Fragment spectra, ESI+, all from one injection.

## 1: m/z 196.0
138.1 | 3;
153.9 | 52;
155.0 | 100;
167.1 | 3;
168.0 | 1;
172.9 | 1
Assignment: Likely inorganic or metal-containing ion. (p = 0.65). RT 1058 s.

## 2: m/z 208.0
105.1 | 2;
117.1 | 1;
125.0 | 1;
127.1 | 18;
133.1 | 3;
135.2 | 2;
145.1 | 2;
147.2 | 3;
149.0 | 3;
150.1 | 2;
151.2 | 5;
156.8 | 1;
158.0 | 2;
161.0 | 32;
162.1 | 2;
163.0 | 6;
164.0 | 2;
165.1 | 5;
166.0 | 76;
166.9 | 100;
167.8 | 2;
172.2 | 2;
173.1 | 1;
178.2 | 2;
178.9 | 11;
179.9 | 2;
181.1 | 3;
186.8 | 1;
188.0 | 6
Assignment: Likely inorganic or metal-containing ion. This scan alone may not settle the call. (p = 0.76). RT 1044 s.

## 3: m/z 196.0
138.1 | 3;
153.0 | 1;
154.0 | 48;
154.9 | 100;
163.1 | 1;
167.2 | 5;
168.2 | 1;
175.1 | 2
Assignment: Likely inorganic or metal-containing ion. This scan alone may not settle the call. (p = 0.78). RT 1063 s.

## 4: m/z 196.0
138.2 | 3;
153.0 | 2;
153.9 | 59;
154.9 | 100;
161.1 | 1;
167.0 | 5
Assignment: Likely inorganic or metal-containing ion. This scan alone may not settle the call. (p = 0.78). RT 1062 s.

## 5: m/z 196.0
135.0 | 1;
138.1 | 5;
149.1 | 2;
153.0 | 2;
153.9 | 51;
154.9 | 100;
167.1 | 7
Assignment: Likely inorganic or metal-containing ion. This scan alone may not settle the call. (p = 0.78). RT 1061 s.

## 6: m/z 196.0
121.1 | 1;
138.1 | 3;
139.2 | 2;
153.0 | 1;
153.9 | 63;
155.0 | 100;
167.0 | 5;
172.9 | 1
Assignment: Likely inorganic or metal-containing ion. This scan alone may not settle the call. (p = 0.78). RT 1064 s.

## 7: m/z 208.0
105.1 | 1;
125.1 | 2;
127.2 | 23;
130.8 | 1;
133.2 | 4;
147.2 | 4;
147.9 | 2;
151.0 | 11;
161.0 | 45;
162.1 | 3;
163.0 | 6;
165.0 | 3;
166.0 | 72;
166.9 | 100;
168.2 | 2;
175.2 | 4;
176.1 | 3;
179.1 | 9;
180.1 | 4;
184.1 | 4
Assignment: Likely inorganic or metal-containing ion. This scan alone may not settle the call. (p = 0.78). RT 1049 s.

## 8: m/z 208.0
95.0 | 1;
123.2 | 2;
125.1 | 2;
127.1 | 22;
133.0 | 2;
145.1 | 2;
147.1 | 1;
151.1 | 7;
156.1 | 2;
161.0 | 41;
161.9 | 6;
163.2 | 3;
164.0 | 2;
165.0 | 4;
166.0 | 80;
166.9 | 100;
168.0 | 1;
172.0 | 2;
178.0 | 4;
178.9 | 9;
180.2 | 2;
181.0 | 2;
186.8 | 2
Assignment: Likely inorganic or metal-containing ion. This scan alone may not settle the call. (p = 0.78). RT 1051 s.

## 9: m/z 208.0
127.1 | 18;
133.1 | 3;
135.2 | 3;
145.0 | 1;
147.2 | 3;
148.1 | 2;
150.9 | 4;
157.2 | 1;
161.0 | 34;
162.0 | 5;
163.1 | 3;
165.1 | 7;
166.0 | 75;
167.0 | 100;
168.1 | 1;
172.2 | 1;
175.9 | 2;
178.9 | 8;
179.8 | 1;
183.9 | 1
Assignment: Likely inorganic or metal-containing ion. This scan alone may not settle the call. (p = 0.78). RT 1050 s.

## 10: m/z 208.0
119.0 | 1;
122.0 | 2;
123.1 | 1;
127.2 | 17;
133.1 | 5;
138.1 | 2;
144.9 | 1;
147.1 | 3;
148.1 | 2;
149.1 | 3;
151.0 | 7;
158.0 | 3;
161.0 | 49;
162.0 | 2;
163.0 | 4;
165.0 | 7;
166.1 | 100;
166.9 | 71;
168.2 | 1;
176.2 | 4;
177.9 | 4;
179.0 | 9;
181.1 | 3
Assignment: Likely inorganic or metal-containing ion. This scan alone may not settle the call. (p = 0.77). RT 1056 s.

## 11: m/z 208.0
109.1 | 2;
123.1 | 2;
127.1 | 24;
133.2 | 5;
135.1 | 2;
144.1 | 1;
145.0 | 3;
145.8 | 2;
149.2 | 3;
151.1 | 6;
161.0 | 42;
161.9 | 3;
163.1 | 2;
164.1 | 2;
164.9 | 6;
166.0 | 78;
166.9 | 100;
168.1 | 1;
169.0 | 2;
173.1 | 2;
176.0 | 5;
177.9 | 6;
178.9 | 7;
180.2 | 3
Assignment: Likely inorganic or metal-containing ion. (p = 0.80). RT 1054 s.

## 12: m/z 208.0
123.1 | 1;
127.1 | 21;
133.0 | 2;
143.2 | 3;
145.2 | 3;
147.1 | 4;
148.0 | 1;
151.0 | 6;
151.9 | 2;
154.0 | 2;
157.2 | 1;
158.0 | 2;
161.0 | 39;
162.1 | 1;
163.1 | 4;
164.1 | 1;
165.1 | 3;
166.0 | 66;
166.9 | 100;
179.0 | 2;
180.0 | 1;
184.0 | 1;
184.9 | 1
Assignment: Likely inorganic or metal-containing ion. This scan alone may not settle the call. (p = 0.78). RT 1052 s.

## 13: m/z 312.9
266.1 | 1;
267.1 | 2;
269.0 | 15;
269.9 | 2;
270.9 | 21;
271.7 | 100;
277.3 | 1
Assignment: Likely inorganic or metal-containing ion. (p = 0.65). RT 1063 s.

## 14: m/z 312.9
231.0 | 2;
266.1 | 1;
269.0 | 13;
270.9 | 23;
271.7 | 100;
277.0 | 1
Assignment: Likely inorganic or metal-containing ion. (p = 0.65). RT 1061 s.

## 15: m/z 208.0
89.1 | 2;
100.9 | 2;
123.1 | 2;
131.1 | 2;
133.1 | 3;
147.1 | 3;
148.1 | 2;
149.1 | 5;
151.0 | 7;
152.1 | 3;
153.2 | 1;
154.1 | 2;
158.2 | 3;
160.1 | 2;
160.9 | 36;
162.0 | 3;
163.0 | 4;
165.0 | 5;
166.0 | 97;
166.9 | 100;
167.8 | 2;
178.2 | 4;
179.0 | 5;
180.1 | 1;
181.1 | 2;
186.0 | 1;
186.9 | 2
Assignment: Likely inorganic or metal-containing ion. This scan alone may not settle the call. (p = 0.78). RT 1053 s.

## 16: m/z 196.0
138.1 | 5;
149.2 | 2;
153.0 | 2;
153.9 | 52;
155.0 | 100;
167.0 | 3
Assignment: Likely inorganic or metal-containing ion. (p = 0.65). RT 1060 s.

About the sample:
Source: Thalassiosira pseudonana
Acquired on: Thermo Scientific LTQ FT Ultra
Extract: 90:10 water:acetonitrile
Method: reverse phase LC, LTQ FT Ultra, ESI positive
Data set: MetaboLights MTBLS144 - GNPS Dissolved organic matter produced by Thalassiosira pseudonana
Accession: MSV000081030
